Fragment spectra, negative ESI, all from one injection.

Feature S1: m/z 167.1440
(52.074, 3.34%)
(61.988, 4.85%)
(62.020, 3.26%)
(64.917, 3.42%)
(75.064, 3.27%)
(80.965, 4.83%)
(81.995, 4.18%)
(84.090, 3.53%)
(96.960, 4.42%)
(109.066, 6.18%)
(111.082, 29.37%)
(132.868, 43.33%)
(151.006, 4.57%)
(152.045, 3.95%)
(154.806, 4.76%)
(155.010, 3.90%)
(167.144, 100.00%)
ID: Ion formula probably C11H19O-. RT 3.9 min.

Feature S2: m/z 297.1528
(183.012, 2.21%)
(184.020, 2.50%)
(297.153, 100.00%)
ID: Ion formula probably C16H25O3S-. RT 3.2 min.
Candidates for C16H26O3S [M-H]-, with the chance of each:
- 4-decylbenzenesulfonic acid, CCCCCCCCCCc1ccc(S(=O)(=O)O)cc1, p=0.08
- 4-decan-2-ylbenzenesulfonic acid, CCCCCCCCC(C)c1ccc(S(=O)(=O)O)cc1, p=0.04
- something else, p=0.88
Assigned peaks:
- 183.012 = C8H7O3S- loss of C8H18
- 184.020 = C8H8O3S-•
- 297.153 = precursor

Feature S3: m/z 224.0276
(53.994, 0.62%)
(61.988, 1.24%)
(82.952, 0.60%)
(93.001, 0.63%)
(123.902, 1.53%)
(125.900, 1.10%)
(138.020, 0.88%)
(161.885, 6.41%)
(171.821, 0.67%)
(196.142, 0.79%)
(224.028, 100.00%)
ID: Likely inorganic or metal-containing ion. RT 4.1 min.

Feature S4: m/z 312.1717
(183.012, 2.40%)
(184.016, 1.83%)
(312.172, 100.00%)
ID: Ion C17H27O3S-, likely [M-H]- of C17H28O3S; structure open. What was isolated is the M+1 isotope of that ion. RT 3.1 min.

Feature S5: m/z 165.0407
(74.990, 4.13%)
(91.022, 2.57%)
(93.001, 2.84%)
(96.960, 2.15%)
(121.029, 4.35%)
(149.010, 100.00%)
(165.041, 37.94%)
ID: Ranked ion formulas (unconfirmed): C6H13OS2- (score 0.34, explains 72%). RT 3.7 min.

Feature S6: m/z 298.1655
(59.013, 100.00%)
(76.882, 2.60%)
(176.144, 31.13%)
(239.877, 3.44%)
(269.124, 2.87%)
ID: Ranked ion formulas (unconfirmed): C15H24NO5- (score 0.83, explains 75%). Top candidate: [M-H]- of C15H25NO5. Under C15H24NO5-: peaks explained: 176.144 C12H18N-, 59.013 C2H3O2-. RT 3.9 min.

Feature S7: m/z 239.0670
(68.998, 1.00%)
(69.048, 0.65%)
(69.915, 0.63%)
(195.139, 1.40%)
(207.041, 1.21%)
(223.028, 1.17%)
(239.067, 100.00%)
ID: Ion formula probably C10H11N2O5-. RT 2.2 min.

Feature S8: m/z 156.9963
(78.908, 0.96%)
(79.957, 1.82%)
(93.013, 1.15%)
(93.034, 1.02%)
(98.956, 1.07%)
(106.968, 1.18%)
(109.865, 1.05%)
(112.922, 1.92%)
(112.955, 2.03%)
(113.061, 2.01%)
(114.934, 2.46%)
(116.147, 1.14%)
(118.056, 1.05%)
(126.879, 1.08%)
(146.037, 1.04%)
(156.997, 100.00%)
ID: Ion formula probably C6H5O3S-. RT 4.8 min.

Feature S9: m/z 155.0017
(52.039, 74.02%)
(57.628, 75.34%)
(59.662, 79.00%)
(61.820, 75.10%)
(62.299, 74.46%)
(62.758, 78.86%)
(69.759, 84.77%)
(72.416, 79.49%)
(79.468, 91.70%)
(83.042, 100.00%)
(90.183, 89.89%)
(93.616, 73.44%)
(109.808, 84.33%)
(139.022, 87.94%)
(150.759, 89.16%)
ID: Ion formula probably C3H7O5S-. This ion alone may not settle the call. Much of the strong signal is not assigned to this ion. RT 0.8 min.

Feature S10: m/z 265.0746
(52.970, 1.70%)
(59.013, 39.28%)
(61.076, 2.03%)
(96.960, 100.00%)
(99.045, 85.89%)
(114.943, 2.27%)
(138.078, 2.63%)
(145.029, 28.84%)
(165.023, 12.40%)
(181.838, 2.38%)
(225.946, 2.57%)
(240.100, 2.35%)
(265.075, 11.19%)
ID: Ranked ion formulas (unconfirmed): C10H17O6S- (score 0.78, explains 77%). Top candidate: [M-H]- of C10H18O6S. Under C10H17O6S-: fragment formulas: 165.023 C5H9O4S-, 145.029 C9H5O2-, 99.045 C5H7O2-, 96.960 HO4S-, 59.013 C2H3O2-. RT 2.7 min.

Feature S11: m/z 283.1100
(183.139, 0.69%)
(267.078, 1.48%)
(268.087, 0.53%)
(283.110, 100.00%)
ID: Ion formula probably C14H20O4P-. RT 4.7 min.
Candidates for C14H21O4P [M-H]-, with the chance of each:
- CC(C)(C)c1cc2c(c(C(C)(C)C)c1)OP(=O)(O)O2, p=0.35
- something else, p=0.65
Assigned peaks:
- 267.078 = C13H16O4P- loss of CH4
- 268.087 = C13H17O4P-•
- 283.110 = precursor

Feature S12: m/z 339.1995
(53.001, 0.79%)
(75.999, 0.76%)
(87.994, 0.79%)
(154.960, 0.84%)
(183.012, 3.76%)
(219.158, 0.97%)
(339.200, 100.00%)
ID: Ranked ion formulas (unconfirmed): C19H31O3S- (score 0.13, explains 43%). RT 3.6 min.

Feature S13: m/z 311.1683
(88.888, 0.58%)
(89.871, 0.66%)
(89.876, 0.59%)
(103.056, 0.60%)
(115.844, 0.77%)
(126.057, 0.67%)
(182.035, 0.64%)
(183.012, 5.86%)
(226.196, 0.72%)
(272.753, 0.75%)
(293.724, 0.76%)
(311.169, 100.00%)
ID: [M-H]- of C17H28O3S; probably C11-LAS, CCCCCCC(CCCC)c1ccc(S(=O)(=O)O)cc1 or a near isomer. RT 3.8 min.
Candidates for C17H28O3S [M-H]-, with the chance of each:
- C11-LAS, CCCCCCC(CCCC)c1ccc(S(=O)(=O)O)cc1, p=0.23
- 4-undecan-3-ylbenzenesulfonic acid, CCCCCCCCC(CC)c1ccc(S(=O)(=O)O)cc1, p=0.12
- 4-undecylbenzenesulfonic acid, CCCCCCCCCCCc1ccc(S(=O)(=O)O)cc1, p=0.05
- something else, p=0.60
Assigned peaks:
- 103.056 = C8H7-
- 183.012 = C8H7O3S- loss of C9H20
- 311.169 = precursor

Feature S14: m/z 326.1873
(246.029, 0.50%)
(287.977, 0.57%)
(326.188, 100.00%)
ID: Ion formula C18H29O3S-; adduct and structure open. What was isolated is the M+1 isotope of that ion. RT 3.1 min.

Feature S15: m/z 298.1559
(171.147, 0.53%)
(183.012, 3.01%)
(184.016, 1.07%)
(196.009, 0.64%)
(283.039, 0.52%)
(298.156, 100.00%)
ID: Ion C16H25O3S-, likely [M-H]- of C16H26O3S; structure open. What was isolated is the M+1 isotope of that ion. RT 3.0 min.

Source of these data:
Sample origin: Mus musculus
Acquired on: Thermo Exactive Plus Orbitrap
Run details: time: 9 h; genotype: wild type; material: bone marrow-derived macrophages; method: HILIC, negative mode; treatment: cystine starvation plus LPS; chromatography: HILIC; XBridge BEH Amide (150 x 2.1mm, 2.5um)
Study: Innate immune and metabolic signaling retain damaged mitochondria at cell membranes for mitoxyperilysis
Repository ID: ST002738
